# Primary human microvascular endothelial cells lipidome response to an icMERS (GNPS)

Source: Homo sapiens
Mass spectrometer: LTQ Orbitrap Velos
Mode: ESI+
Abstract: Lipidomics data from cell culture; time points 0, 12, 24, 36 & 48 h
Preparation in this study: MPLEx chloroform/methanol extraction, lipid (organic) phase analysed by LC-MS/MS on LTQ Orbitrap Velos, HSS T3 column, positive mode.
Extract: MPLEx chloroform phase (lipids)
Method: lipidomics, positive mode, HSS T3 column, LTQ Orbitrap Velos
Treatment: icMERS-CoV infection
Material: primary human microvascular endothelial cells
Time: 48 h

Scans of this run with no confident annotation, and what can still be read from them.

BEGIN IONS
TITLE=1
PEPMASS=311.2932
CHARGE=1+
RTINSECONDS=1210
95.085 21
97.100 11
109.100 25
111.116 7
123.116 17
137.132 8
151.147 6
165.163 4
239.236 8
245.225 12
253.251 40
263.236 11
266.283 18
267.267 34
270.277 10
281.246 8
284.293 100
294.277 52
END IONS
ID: Best ion formula, uncertain: C20H39O2+. Much of the strong signal is not assigned to this ion.

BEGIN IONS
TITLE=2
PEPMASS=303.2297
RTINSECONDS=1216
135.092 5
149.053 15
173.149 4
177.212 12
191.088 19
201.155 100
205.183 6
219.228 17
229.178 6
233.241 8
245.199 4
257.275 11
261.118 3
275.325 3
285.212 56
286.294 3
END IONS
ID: Best ion formula, uncertain: C20H31O2+. A better scan would help confirm this. Much of the strong signal is not assigned to this ion.

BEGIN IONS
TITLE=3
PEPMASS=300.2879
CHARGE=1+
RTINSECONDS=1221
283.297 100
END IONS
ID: The ion is C18H38NO2+. Much of the strong signal is not assigned to this ion.

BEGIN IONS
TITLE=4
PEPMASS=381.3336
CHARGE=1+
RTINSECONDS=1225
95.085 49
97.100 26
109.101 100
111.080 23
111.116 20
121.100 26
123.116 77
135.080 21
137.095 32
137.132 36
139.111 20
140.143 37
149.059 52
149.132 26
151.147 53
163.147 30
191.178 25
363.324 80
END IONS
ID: C24H45O3+; most likely C24H44O3 as [M+H]+. No structure assigned.
Peaks: 95.085: C7H11+; 97.100: C7H13+; 109.101: C8H13+; 111.080: C7H11O+; 111.116: C8H15+; 121.100: C9H13+; 123.116: C9H15+; 135.080: C9H11O+; 137.095: C9H13O+; 137.132: C10H17+; 139.111: C9H15O+; 149.132: C11H17+; 151.147: C11H19+; 163.147: C12H19+; 191.178: C14H23+; 363.324: C24H43O2+ (loss of H2O)

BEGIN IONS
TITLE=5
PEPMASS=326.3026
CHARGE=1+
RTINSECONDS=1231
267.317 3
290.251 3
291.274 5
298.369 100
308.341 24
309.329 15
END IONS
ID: The ion is C20H40NO2+. A better scan would help confirm this. Much of the strong signal is not assigned to this ion.

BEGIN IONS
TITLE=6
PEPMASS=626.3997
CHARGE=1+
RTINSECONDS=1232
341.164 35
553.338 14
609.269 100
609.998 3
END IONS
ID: The ion is C37H56NO7+. A better scan would help confirm this. Much of the strong signal is not assigned to this ion.

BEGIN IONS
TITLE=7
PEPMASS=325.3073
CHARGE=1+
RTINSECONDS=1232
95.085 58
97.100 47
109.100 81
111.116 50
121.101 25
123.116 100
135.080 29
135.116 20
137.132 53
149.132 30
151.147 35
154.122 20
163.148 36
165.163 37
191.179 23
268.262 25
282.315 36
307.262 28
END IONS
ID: C21H41O2+; most likely C21H40O2 as [M+H]+. No structure assigned.
Peaks: 95.085: C7H11+; 97.100: C7H13+; 109.100: C8H13+; 111.116: C8H15+; 121.101: C9H13+; 123.116: C9H15+; 135.116: C10H15+; 137.132: C10H17+; 149.132: C11H17+; 151.147: C11H19+; 163.148: C12H19+; 165.163: C12H21+

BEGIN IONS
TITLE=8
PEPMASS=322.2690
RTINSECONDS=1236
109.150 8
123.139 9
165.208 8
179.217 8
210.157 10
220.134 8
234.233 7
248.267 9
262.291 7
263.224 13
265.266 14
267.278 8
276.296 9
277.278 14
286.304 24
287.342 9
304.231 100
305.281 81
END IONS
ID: The ion is C18H37NNaO2+. This ion alone may not settle the call.

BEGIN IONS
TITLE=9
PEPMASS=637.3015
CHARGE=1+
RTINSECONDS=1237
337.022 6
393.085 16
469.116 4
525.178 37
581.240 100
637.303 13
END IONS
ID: Neutral losses: C4H8 to 581.240. Candidate ion formulas, none certain: C29H49O15+ 0.67; C33H51O8P2+ 0.26. If C29H49O15+: assigned ions: 581.240 C25H41O15+, 525.178 C21H33O15+, 469.116 C17H25O15+, 393.085 C11H21O15+, 337.022 C7H13O15+. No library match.

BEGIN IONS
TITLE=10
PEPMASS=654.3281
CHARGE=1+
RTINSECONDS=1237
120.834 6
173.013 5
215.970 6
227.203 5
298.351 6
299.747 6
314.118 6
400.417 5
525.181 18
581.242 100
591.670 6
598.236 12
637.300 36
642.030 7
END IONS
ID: Best ion formula, uncertain: C33H54NO8P2+. This spectrum alone may not be enough to confirm it.
Peaks: 173.013: C3H11O4P2+; 581.242: C29H43O8P2+ (loss of C4H11N); 637.300: C33H51O8P2+ (loss of NH3)
Candidates for C33H50O8P2 [M+NH4]+, with the chance of each: CC(C)(C)c1ccc(OP2(=O)OCC3(CO2)COP(=O)(Oc2ccc(C(C)(C)C)cc2C(C)(C)C)OC3)c(C(C)(C)C)c1 (0.34); none of these (0.66)

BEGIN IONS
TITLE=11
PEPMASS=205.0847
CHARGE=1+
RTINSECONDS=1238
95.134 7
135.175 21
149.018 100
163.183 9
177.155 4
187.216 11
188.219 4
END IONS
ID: C12H13O3+; most likely C12H12O3 as [M+H]+. No structure assigned. Much of the strong signal is not assigned to this ion.

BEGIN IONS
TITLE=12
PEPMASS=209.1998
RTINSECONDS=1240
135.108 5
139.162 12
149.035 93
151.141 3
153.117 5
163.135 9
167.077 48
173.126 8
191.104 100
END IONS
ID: The ion is C13H25N2+. A better scan would help confirm this. Much of the strong signal is not assigned to this ion.

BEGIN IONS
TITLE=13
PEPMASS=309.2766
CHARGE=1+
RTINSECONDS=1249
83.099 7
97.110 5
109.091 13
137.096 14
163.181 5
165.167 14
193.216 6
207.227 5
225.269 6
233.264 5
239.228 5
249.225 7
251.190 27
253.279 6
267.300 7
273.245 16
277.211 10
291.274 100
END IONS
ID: Best ion formula, uncertain: C20H37O2+. A better scan would help confirm this. Much of the strong signal is not assigned to this ion.

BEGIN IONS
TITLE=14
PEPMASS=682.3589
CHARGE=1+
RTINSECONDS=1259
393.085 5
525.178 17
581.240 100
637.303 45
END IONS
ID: Neutral losses: C2H7N to 637.303. Candidate ion formulas, none certain: C31H56NO15+ 0.48. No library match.

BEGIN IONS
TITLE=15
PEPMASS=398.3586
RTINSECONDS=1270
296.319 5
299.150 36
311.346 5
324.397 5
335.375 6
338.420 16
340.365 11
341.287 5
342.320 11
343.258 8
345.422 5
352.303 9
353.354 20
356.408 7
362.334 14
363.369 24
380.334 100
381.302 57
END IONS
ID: Best ion formula, uncertain: C24H48NO3+. A better scan would help confirm this. Much of the strong signal is not assigned to this ion.

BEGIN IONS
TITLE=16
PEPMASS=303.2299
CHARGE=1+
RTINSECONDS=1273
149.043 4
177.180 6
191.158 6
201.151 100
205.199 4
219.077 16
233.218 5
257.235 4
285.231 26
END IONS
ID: The ion is C20H31O2+. A better scan would help confirm this. Much of the strong signal is not assigned to this ion.

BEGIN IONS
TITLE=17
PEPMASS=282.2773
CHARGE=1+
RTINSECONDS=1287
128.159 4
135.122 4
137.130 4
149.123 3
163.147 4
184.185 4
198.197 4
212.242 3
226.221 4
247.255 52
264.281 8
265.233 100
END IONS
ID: The ion is C18H36NO+. A better scan would help confirm this. Much of the strong signal is not assigned to this ion.

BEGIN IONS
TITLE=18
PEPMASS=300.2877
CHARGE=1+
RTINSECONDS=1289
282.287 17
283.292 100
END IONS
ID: The ion is C18H38NO2+. Much of the strong signal is not assigned to this ion.

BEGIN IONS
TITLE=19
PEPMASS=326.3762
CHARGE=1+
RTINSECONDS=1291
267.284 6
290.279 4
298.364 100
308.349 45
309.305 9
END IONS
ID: Best ion formula, uncertain: C22H48N+. Much of the strong signal is not assigned to this ion.

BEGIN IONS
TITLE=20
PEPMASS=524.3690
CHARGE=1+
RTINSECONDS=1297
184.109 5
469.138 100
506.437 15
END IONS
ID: Best ion formula, uncertain: C26H55NO7P+. A better scan would help confirm this. Much of the strong signal is not assigned to this ion.

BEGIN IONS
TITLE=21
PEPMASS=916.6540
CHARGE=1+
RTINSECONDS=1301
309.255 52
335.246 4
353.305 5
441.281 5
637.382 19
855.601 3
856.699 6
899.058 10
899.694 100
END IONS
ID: Best ion formula, uncertain: C46H94NO16+. A better scan would help confirm this. Much of the strong signal is not assigned to this ion.

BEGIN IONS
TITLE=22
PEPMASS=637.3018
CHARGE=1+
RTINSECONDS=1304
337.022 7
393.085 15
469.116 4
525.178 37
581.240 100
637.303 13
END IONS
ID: Neutral losses: C4H8 to 581.240. Candidate ion formulas, none certain: C29H49O15+ 0.74. Top candidate: [M+H]+ of C29H48O15. If C29H49O15+: assigned ions: 581.240 C25H41O15+, 525.178 C21H33O15+, 469.116 C17H25O15+, 393.085 C11H21O15+, 337.022 C7H13O15+. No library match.

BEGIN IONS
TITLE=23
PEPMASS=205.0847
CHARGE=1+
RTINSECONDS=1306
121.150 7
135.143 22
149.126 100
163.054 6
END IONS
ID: C12H13O3+; most likely C12H12O3 as [M+H]+. No structure assigned. Much of the strong signal is not assigned to this ion.

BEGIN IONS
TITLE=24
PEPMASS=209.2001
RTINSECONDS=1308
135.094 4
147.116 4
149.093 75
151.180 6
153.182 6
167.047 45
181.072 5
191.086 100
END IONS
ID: The ion is C13H25N2+. A better scan would help confirm this. Much of the strong signal is not assigned to this ion.

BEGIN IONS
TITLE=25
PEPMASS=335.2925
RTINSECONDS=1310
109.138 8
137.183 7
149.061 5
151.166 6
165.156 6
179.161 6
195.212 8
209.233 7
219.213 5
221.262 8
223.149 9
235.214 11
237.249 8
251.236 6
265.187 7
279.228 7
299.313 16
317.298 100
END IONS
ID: The ion is C22H39O2+. A better scan would help confirm this. Much of the strong signal is not assigned to this ion.
